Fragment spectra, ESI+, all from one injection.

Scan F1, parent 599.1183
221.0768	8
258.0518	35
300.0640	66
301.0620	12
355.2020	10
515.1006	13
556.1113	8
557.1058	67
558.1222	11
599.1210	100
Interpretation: Best ion formula, uncertain: C32H23O12+. A better scan would help confirm this. tR 4.9 min.
Fragment ions: 258.0518 C14H10O5+• | 300.0640 C16H12O6+• | 515.1006 C28H19O10+ | 557.1058 C30H21O11+ | 599.1210 C32H23O12+ precursor

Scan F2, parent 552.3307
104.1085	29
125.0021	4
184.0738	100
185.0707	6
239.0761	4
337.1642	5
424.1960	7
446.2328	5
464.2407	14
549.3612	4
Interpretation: Best ion formula, uncertain: C26H51NO9P+. tR 5.0 min.
Fragment ions: 184.0738 C5H15NO4P+ | 464.2407 C21H39NO8P+

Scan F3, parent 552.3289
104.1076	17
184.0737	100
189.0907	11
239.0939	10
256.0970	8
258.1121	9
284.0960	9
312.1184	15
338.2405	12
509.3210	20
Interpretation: Best ion formula, uncertain: C26H51NO9P+. tR 5.1 min.
Fragment ions: 104.1076 C5H14NO+ | 184.0737 C5H15NO4P+ | 189.0907 C12H13O2+ | 239.0939 C15H13NO2+• | 256.0970 C15H14NO3+ | 258.1121 C15H16NO3+

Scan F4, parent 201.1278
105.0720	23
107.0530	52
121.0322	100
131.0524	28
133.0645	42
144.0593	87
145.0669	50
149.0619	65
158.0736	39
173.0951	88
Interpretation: Best ion formula, uncertain: C14H17O+. This spectrum alone may not be enough to confirm it. Much of the strong signal is not assigned to this ion. tR 5.4 min.

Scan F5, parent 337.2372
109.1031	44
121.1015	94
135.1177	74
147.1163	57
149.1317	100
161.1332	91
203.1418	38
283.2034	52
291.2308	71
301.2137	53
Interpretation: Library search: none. No confident formula. Small ions: 161.1332 C12H17+, 147.1163 C11H15+, 135.1177 C10H15+, 121.1015 C9H13+. tR 5.5 min.

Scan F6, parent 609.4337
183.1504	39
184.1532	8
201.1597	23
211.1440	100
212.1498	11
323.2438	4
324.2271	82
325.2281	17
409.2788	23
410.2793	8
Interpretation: Likely formula C31H56N6O6 ([M+H]+, ion C31H57N6O6+). tR 5.6 min.
Fragment ions: 183.1504 C10H19N2O+ | 201.1597 C10H21N2O2+ | 211.1440 C11H19N2O2+ | 409.2788 C16H37N6O6+
Candidates for C31H56N6O6 [M+H]+, with the chance of each: CCC(C)C(NC(=O)C1CCCN1)C(=O)NC(CC(C)C)C(=O)NC(C)(C)C(=O)N1CCCC1C(=O)NC(CO)C(C)C (13%) | none of these (87%)

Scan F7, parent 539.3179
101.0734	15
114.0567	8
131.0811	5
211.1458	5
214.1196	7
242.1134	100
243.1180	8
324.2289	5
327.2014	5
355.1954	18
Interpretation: Best ion formula, uncertain: C25H43N6O7+. tR 5.6 min.
Fragment ions: 131.0811 C5H11N2O2+ | 214.1196 C9H16N3O3+ | 242.1134 C10H16N3O4+ | 324.2289 C17H30N3O3+ | 355.1954 C11H27N6O7+

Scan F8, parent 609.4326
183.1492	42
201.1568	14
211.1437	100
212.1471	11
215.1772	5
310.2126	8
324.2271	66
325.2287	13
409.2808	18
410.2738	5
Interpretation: Likely formula C31H56N6O6 ([M+H]+, ion C31H57N6O6+). tR 5.6 min.
Fragment ions: 183.1492 C10H19N2O+ | 211.1437 C11H19N2O2+ | 310.2126 C16H28N3O3+ | 409.2808 C21H37N4O4+
Candidates for C31H56N6O6 [M+H]+, with the chance of each: CCC(C)C(NC(=O)C1CCCN1)C(=O)NC(CC(C)C)C(=O)NC(C)(C)C(=O)N1CCCC1C(=O)NC(CO)C(C)C (12%) | none of these (88%)

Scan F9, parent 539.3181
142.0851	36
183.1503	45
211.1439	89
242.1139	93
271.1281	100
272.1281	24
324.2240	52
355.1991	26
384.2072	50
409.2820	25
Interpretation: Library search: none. No confident formula. tR 5.6 min.

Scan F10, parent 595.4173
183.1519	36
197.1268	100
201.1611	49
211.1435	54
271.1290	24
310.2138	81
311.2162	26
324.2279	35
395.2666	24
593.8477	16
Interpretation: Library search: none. No confident formula. tR 5.6 min.

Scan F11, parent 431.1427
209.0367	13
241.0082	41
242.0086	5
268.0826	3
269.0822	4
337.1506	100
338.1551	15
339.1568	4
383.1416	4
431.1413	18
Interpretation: Best ion formula, uncertain: C20H28N2NaO3S2+. tR 5.7 min.

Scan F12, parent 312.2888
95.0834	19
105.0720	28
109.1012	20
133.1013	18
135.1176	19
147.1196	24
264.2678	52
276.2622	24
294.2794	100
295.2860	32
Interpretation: Likely formula C19H37NO2 ([M+H]+, ion C19H38NO2+). tR 5.7 min.
Fragment ions: 109.1012 C8H13+ | 133.1013 C10H13+ | 135.1176 C10H15+ | 264.2678 C18H34N+ | 294.2794 C19H36NO+

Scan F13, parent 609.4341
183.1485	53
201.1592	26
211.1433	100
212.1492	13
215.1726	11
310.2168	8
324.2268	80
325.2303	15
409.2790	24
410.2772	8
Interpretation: Likely formula C31H56N6O6 ([M+H]+, ion C31H57N6O6+). tR 5.7 min.
Fragment ions: 201.1592 C10H21N2O2+ | 310.2168 C21H28NO+ | 409.2790 C16H37N6O6+ | 410.2772 C20H36N5O4+
Candidates for C31H56N6O6 [M+H]+, with the chance of each: CCC(C)C(NC(=O)C1CCCN1)C(=O)NC(CC(C)C)C(=O)NC(C)(C)C(=O)N1CCCC1C(=O)NC(CO)C(C)C (13%) | none of these (87%)

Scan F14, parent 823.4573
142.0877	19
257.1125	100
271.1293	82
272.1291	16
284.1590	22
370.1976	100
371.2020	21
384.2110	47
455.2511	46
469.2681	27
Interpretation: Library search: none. No confident formula. tR 5.7 min.

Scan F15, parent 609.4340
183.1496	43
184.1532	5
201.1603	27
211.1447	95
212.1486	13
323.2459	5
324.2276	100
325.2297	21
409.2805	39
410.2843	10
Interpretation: Likely formula C31H56N6O6 ([M+H]+, ion C31H57N6O6+). tR 5.7 min.
Fragment ions: 183.1496 C10H19N2O+ | 201.1603 C10H21N2O2+ | 211.1447 C11H19N2O2+ | 409.2805 C21H37N4O4+
Candidates for C31H56N6O6 [M+H]+, with the chance of each: CCC(C)C(NC(=O)C1CCCN1)C(=O)NC(CC(C)C)C(=O)NC(C)(C)C(=O)N1CCCC1C(=O)NC(CO)C(C)C (13%) | none of these (87%)

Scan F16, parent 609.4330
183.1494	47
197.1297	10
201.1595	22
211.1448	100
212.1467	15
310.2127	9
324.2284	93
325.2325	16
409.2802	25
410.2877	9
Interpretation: Likely formula C31H56N6O6 ([M+H]+, ion C31H57N6O6+). tR 5.8 min.
Fragment ions: 183.1494 C10H19N2O+ | 197.1297 C10H17N2O2+ | 201.1595 C10H21N2O2+ | 211.1448 C11H19N2O2+ | 310.2127 C16H28N3O3+ | 324.2284 C17H30N3O3+ | 409.2802 C21H37N4O4+
Candidates for C31H56N6O6 [M+H]+, with the chance of each: CCC(C)C(NC(=O)C1CCCN1)C(=O)NC(CC(C)C)C(=O)NC(C)(C)C(=O)N1CCCC1C(=O)NC(CO)C(C)C (13%) | none of these (87%)

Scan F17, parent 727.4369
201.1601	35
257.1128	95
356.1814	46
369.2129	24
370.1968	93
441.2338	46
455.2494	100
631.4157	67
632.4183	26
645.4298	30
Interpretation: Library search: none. Candidate ion formulas, none certain: C37H63N2O12+ (score 0.11, explains 93%). tR 5.9 min.

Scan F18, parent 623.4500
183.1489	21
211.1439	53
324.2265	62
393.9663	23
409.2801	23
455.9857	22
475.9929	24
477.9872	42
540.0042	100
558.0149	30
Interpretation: Best ion formula, uncertain: C32H59N6O6+. tR 6.0 min.

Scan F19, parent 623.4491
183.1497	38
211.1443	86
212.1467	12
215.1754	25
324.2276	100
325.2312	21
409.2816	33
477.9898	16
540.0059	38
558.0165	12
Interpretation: [M+H]+ of C32H58N6O6; a weak lead is CCC(C)C(NC(=O)C1CCCN1)C(=O)NC(CC(C)C)C(=O)NC(C)(C)C(=O)N1CCCC1C(=O)NC(CO)CC(C)C or something close to it. tR 6.2 min.
Fragment ions: 183.1497 C10H19N2O+ | 211.1443 C11H19N2O2+ | 215.1754 C11H23N2O2+ | 409.2816 C21H37N4O4+
Candidates for C32H58N6O6 [M+H]+, with the chance of each: CCC(C)C(NC(=O)C1CCCN1)C(=O)NC(CC(C)C)C(=O)NC(C)(C)C(=O)N1CCCC1C(=O)NC(CO)CC(C)C (20%) | none of these (80%)

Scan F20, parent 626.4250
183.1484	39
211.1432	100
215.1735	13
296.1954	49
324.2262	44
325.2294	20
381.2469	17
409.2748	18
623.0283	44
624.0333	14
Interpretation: Best ion formula, uncertain: C30H56N7O7+. tR 6.6 min.
Fragment ions: 211.1432 C9H17N5O+• | 381.2469 C14H33N6O6+
Candidates for C30H55N7O7 [M+H]+, with the chance of each: CC(C)CC(CO)NC(=O)C(CCC(N)=O)NC(=O)C(C)(C)NC(=O)C(C)(C)NC(=O)C(CC(C)C)NC(=O)C1CCCN1 (in silico) (10%) | none of these (90%)

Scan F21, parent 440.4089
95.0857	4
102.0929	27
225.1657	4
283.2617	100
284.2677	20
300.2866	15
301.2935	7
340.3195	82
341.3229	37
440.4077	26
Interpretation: The ion is C27H54NO3+. A better scan would help confirm this. tR 6.7 min.

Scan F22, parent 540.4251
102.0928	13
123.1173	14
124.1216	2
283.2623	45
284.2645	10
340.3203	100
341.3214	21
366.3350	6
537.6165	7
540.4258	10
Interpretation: Likely formula C31H57NO6 ([M+H]+, ion C31H58NO6+). Class: Fatty Acyls. tR 6.8 min.
Fragment ions: 123.1173 C9H15+ | 283.2623 C18H35O2+ | 340.3203 C21H42NO2+ | 540.4258 C31H58NO6+ precursor
Candidates for C31H57NO6 [M+H]+, with the chance of each: CCCCCCCCCCCCCCCC(=O)OCCN1C(C)(C)CC(OC(=O)CCC(=O)O)CC1(C)C (in silico) (23%) | none of these (77%)

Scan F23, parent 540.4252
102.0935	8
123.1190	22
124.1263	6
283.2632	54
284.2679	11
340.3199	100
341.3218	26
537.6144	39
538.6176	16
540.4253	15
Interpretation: Best ion formula, uncertain: C31H58NO6+. A better scan would help confirm this. tR 6.8 min.
Fragment ions: 283.2632 C18H35O2+ | 340.3199 C21H42NO2+ | 540.4253 C31H58NO6+ precursor

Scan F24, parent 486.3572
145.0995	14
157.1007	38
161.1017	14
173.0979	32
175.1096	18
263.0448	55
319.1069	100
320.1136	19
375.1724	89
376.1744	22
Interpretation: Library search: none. No confident formula. Small ions: 157.1007 C12H13+. tR 6.9 min.

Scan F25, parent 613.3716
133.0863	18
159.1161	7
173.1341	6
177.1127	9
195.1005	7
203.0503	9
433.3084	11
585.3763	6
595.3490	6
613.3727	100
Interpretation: Best ion formula, uncertain: C34H54NaO8+. tR 7.0 min.
Fragment ions: 159.1161 C12H15+ | 195.1005 C9H16NaO3+ | 433.3084 C28H42NaO2+ | 585.3763 C33H54NaO7+ | 613.3727 C34H54NaO8+ precursor

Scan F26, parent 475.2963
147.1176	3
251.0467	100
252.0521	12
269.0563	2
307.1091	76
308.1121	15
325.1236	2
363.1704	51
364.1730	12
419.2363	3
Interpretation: Likely formula C28H43O4P ([M+H]+, ion C28H44O4P+). Class: Organic phosphoric acids and derivatives. tR 7.0 min.
Fragment ions: 251.0467 C12H12O4P+ | 307.1091 C16H20O4P+
Candidates for C28H43O4P [M+H]+, with the chance of each: bis(2,4-ditert-butylphenyl) hydrogen phosphate, CC(C)(C)c1ccc(OP(=O)(O)Oc2ccc(C(C)(C)C)cc2C(C)(C)C)c(C(C)(C)C)c1 (30%) | bis(2,6-ditert-butylphenyl) hydrogen phosphate, CC(C)(C)c1cccc(C(C)(C)C)c1OP(=O)(O)Oc1c(C(C)(C)C)cccc1C(C)(C)C (7%) | CC(C)(C)CC(C)(C)c1ccc(OP(=O)(O)Oc2ccc(C(C)(C)CC(C)(C)C)cc2)cc1 (4%) | bis(3,5-ditert-butylphenyl) hydrogen phosphate, CC(C)(C)c1cc(OP(=O)(O)Oc2cc(C(C)(C)C)cc(C(C)(C)C)c2)cc(C(C)(C)C)c1 (3%) | none of these (56%)

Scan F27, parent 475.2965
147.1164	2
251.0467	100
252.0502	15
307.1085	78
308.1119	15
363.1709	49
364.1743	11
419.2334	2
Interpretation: Likely formula C28H43O4P ([M+H]+, ion C28H44O4P+). Class: Organic phosphoric acids and derivatives. tR 7.0 min.
Fragment ions: 251.0467 C12H12O4P+ | 307.1085 C16H20O4P+ | 363.1709 C20H28O4P+
Candidates for C28H43O4P [M+H]+, with the chance of each: bis(2,4-ditert-butylphenyl) hydrogen phosphate, CC(C)(C)c1ccc(OP(=O)(O)Oc2ccc(C(C)(C)C)cc2C(C)(C)C)c(C(C)(C)C)c1 (30%) | bis(2,6-ditert-butylphenyl) hydrogen phosphate, CC(C)(C)c1cccc(C(C)(C)C)c1OP(=O)(O)Oc1c(C(C)(C)C)cccc1C(C)(C)C (7%) | CC(C)(C)CC(C)(C)c1ccc(OP(=O)(O)Oc2ccc(C(C)(C)CC(C)(C)C)cc2)cc1 (4%) | bis(3,5-ditert-butylphenyl) hydrogen phosphate, CC(C)(C)c1cc(OP(=O)(O)Oc2cc(C(C)(C)C)cc(C(C)(C)C)c2)cc(C(C)(C)C)c1 (3%) | none of these (56%)

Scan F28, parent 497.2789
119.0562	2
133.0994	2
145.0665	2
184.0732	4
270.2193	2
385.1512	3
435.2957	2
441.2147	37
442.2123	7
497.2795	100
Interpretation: The ion is C28H43NaO4P+. Another ion of the same compound would help confirm this. tR 7.0 min.

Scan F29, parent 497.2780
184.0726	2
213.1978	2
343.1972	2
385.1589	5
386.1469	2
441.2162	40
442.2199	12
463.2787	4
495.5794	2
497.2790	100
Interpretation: Likely formula C28H43O4P ([M+Na]+, ion C28H43NaO4P+). Class: Organic phosphoric acids and derivatives. Another ion of the same compound would help confirm this. tR 7.1 min.
Fragment ions: 441.2162 C24H35NaO4P+ | 497.2790 C28H43NaO4P+ precursor

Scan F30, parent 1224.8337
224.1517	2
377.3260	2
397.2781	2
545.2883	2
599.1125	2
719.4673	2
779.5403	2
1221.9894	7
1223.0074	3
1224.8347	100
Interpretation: Best ion formula, uncertain: C62H111N11NaO12+. A better scan would help confirm this. tR 7.2 min.

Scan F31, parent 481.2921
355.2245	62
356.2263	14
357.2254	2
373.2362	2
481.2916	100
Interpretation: Likely formula C28H42O5 ([M+Na]+, ion C28H42NaO5+). Class: Prenol lipids. tR 7.3 min.
Fragment ions: 355.2245 C21H32NaO3+ | 481.2916 C28H42NaO5+ precursor
Candidates for C28H42O5 [M+Na]+, with the chance of each: Chaxine B, CC(C)C(C)C=CC(C)C1CCC2C(=CC(=O)OC3(C)CCC(O)CC3=O)C(=O)CCC21C (30%) | CC(C)C(C)C=CC(C)C1CCC2C(=CC(=O)OC3CCC(C)(O)C(=O)C3)C(=O)CCC21C (5%) | none of these (65%)

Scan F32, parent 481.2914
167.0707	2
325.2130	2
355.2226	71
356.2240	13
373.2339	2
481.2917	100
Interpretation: Best ion formula, uncertain: C28H42NaO5+. A better scan would help confirm this. tR 7.3 min.

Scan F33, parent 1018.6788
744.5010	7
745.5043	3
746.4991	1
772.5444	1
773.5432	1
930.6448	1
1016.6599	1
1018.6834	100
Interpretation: Likely Surfactin C, CC(C)CCCCCCCCCC1CC(O)=NC(CCC(=O)O)C(O)=NC(CC(C)C)C(O)=NC(CC(C)C)C(O)=NC(C(C)C)C(O)=NC(CC(=O)O)C(O)=NC(CC(C)C)C(O)=NC(CC(C)C)C(=O)O1 or a close isomer (C53H93N7O13, [M+H-H2O]+). tR 7.5 min.
Fragment ions: 746.4991 C41H68N3O9+ | 1018.6834 C53H92N7O12+ precursor
Candidates for C53H93N7O13 [M+H-H2O]+, with the chance of each: Surfactin C, CC(C)CCCCCCCCCC1CC(O)=NC(CCC(=O)O)C(O)=NC(CC(C)C)C(O)=NC(CC(C)C)C(O)=NC(C(C)C)C(O)=NC(CC(=O)O)C(O)=NC(CC(C)C)C(O)=NC(CC(C)C)C(=O)O1 (15%) | none of these (85%)

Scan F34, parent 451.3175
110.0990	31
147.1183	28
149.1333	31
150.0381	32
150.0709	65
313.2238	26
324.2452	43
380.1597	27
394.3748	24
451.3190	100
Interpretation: Best ion formula, uncertain: C28H44NaO3+. A better scan would help confirm this. tR 7.5 min.

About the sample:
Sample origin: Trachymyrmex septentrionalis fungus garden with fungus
Mass spectrometer: maXis
Material: fungus garden
Method: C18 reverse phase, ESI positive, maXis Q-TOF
Extract: dichloromethane-methanol 2:1
Strain: JKS1884
Project: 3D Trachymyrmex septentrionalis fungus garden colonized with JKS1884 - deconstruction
